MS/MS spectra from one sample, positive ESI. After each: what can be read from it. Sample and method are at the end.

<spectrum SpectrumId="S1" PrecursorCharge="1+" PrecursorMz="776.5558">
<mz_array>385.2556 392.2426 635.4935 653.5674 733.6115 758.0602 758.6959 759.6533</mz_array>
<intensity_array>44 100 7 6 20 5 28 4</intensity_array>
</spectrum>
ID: Ion formula probably C45H79NO7P+. tR 78.6 min.

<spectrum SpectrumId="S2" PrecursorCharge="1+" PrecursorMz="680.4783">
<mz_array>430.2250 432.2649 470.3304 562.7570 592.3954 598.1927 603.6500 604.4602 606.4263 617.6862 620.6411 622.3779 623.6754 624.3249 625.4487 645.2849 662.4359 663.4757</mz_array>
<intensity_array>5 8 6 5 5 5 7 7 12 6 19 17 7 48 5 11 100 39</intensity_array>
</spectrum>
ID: Ion formula probably C42H67NO4P+. This ion alone may not settle the call. Much of the strong signal is not assigned to this ion. tR 79.0 min.

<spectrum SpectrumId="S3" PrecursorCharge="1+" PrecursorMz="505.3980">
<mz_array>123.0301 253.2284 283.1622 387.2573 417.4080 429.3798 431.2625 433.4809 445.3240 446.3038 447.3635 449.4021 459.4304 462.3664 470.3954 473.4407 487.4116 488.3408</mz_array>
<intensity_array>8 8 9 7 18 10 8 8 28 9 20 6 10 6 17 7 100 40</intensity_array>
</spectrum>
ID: Ion formula probably C30H53N2O4+. A better scan would help confirm this. Much of the strong signal is not assigned to this ion. tR 78.9 min.

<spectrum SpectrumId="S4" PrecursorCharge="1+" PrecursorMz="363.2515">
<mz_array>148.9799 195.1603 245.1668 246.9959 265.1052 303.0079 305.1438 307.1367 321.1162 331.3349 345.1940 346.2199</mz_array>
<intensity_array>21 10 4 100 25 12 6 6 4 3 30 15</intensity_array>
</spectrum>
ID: The ion is C22H35O4+. A better scan would help confirm this. Much of the strong signal is not assigned to this ion. tR 78.7 min.

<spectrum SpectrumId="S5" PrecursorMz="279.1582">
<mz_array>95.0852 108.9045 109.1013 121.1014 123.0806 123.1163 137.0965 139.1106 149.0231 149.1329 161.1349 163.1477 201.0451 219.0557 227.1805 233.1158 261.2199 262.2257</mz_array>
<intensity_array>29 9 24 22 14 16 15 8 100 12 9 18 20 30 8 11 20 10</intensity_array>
<assignment>"C7H11+" "" "C8H13+" "C9H13+" "C8H11O+" "C9H15+" "C9H13O+" "C9H15O+" "C8H5O3+" "C11H17+" "" "C12H19+" "" "" "" "C14H17O3+" "" ""</assignment>
</spectrum>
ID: C16H23O4+; most likely C16H22O4 as [M+H]+. No structure assigned. Class: Benzene and substituted derivatives. tR 78.7 min.
Structure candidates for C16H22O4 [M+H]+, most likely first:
- 30% Dibutyl phthalate, CCCCOC(=O)c1ccccc1C(=O)OCCCC
- 7% Diisobutyl phthalate, CC(C)COC(=O)c1ccccc1C(=O)OCC(C)C
- 63% something else

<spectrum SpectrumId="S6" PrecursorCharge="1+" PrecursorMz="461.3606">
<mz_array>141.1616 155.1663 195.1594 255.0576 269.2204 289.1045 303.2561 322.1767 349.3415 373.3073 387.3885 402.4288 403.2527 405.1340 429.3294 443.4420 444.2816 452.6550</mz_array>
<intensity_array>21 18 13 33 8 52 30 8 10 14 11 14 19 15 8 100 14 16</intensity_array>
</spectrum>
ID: Ion formula probably C29H49O4+. A better scan would help confirm this. tR 78.3 min.

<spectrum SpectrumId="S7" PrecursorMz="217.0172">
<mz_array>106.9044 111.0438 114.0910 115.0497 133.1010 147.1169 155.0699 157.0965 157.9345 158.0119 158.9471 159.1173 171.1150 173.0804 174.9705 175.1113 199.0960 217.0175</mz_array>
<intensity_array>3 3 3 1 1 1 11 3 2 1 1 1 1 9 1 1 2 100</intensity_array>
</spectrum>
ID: Fragments with one fitting formula: 111.0438 C6H7O2+. tR 78.7 min.

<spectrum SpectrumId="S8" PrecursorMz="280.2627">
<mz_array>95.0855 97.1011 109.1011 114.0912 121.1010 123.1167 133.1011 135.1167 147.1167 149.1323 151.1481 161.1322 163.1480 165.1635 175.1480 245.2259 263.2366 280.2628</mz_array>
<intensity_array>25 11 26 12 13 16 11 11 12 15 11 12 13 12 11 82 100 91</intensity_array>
<assignment>"C7H11+" "C7H13+" "C8H13+" "C6H12NO+" "C9H13+" "C9H15+" "C10H13+" "C10H15+" "C11H15+" "C11H17+" "C11H19+" "" "C12H19+" "C12H21+" "" "C18H29+" "C18H31O+" "precursor"</assignment>
</spectrum>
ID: Probably FA 18:2 amide, C18H33NO, as [M+H]+. tR 78.4 min.

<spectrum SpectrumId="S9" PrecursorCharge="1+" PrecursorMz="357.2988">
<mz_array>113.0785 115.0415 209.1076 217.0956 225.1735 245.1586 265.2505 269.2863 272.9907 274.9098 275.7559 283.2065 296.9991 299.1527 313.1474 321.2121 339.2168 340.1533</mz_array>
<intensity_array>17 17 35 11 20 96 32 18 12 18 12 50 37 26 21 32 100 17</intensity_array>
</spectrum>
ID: The ion is C21H41O4+. A better scan would help confirm this. Much of the strong signal is not assigned to this ion. tR 78.8 min.

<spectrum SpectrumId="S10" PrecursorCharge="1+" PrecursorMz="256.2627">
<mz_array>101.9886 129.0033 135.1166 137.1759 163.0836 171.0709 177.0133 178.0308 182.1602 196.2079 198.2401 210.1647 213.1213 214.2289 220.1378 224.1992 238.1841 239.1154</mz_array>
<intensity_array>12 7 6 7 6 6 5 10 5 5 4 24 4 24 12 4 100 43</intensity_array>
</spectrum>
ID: Ion formula probably C16H34NO+. tR 79.1 min.

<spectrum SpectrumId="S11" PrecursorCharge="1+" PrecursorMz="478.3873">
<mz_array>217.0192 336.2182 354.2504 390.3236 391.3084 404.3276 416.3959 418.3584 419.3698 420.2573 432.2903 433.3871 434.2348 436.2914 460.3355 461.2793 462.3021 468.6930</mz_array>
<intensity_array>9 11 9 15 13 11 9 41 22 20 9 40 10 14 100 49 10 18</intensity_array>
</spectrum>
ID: Ion formula probably C29H52NO4+. A better scan would help confirm this. tR 79.2 min.

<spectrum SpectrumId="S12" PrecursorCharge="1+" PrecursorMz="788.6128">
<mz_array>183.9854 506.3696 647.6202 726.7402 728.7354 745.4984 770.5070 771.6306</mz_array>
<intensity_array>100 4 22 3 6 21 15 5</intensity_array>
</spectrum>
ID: Ion formula probably C44H87NO8P+. A better scan would help confirm this. tR 79.3 min.

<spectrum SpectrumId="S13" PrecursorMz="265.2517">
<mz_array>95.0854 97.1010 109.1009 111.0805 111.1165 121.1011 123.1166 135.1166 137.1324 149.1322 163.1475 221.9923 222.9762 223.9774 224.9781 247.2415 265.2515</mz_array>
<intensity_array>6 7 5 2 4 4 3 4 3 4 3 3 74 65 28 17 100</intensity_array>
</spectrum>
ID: The ion is C18H33O+. tR 79.0 min.

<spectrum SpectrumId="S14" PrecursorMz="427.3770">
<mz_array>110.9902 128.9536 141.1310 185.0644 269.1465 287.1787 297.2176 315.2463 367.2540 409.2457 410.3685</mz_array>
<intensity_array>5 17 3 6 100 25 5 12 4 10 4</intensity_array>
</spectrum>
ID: The ion is C26H51O4+. A better scan would help confirm this. Much of the strong signal is not assigned to this ion. tR 78.9 min.

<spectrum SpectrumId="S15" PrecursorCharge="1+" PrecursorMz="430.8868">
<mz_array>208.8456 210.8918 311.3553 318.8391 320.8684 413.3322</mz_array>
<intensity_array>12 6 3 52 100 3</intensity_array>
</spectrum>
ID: Candidate ion formulas, none certain: C8H9BrNaO12S+, score 0.70. If right, neutral C8H9BrO12S, [M+Na]+. tR 78.8 min.

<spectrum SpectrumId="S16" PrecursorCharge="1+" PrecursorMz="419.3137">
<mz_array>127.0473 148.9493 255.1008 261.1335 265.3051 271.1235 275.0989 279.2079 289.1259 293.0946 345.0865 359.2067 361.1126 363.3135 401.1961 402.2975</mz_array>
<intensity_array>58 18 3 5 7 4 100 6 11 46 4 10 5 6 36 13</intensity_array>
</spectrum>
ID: Ion formula probably C26H43O4+. A better scan would help confirm this. Much of the strong signal is not assigned to this ion. tR 78.7 min.

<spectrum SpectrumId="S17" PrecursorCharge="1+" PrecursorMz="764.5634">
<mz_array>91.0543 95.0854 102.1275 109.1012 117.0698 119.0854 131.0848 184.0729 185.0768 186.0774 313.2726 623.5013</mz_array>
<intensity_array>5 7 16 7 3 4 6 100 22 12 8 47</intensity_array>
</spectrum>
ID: Fragments with one fitting formula: 131.0848 C10H11+, 109.1012 C8H13+, 102.1275 C6H16N+, 95.0854 C7H11+. tR 79.0 min.

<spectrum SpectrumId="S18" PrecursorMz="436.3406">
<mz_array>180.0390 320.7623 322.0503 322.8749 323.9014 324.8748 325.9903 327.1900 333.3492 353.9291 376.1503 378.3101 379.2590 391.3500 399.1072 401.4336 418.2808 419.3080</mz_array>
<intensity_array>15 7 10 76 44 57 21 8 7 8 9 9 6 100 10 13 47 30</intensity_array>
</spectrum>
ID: Ion formula probably C26H46NO4+. Much of the strong signal is not assigned to this ion. tR 79.0 min.

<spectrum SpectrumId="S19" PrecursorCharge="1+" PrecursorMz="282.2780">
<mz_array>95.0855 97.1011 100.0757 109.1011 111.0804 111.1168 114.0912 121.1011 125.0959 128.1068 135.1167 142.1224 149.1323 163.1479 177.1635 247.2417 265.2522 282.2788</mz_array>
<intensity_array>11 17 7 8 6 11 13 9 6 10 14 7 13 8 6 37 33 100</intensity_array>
<assignment>"C7H11+" "C7H13+" "C5H10NO+" "C8H13+" "C7H11O+" "C8H15+" "C6H12NO+" "C9H13+" "C8H13O+" "C7H14NO+" "C10H15+" "C8H16NO+" "C11H17+" "" "" "C18H31+" "C18H33O+" "precursor"</assignment>
</spectrum>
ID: A weak lead: FA 18:1 amide, C18H35NO, [M+H]+. tR 79.3 min.

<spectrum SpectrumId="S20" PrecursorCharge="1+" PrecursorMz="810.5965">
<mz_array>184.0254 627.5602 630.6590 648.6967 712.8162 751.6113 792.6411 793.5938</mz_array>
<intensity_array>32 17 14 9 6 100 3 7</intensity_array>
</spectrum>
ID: Ion formula probably C46H85NO8P+. tR 78.6 min.

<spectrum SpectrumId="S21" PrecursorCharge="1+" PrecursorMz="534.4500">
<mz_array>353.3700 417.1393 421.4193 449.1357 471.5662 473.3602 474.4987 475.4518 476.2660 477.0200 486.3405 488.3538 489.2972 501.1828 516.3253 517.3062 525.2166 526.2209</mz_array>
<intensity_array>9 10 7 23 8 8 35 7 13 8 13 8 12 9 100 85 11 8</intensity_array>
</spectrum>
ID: Ion formula probably C33H60NO4+. A better scan would help confirm this. Much of the strong signal is not assigned to this ion. tR 78.5 min.

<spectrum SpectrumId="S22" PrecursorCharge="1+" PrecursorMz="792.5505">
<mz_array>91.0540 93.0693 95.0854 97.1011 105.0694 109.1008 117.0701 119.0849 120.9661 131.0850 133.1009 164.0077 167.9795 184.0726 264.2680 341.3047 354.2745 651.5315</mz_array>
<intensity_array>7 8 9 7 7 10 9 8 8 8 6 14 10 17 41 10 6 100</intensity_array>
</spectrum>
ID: The ion is C45H79NO8P+. tR 78.5 min.

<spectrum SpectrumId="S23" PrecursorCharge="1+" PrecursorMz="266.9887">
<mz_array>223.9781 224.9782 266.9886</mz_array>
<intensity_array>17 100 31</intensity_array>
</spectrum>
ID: Reads as inorganic or metal-containing ion. tR 78.4 min.

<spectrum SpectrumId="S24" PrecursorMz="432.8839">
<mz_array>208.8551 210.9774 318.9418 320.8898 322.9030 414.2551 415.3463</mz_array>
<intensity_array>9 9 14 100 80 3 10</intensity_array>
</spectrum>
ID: Reads as inorganic or metal-containing ion. tR 78.3 min.

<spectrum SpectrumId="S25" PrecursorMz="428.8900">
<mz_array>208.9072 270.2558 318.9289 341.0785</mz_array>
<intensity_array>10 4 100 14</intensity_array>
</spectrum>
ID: The ion is C9H16Cl6O4P+. A better scan would help confirm this. Much of the strong signal is not assigned to this ion. tR 78.9 min.

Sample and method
Organism: Mus musculus
Instrument: LTQ Orbitrap Velos
Extract: MPLEx chloroform/methanol, lipid phase
Material: brain cortex
Treatment: wild-type West Nile virus
Time: 2 days
Strain: C57BL/6J
Method: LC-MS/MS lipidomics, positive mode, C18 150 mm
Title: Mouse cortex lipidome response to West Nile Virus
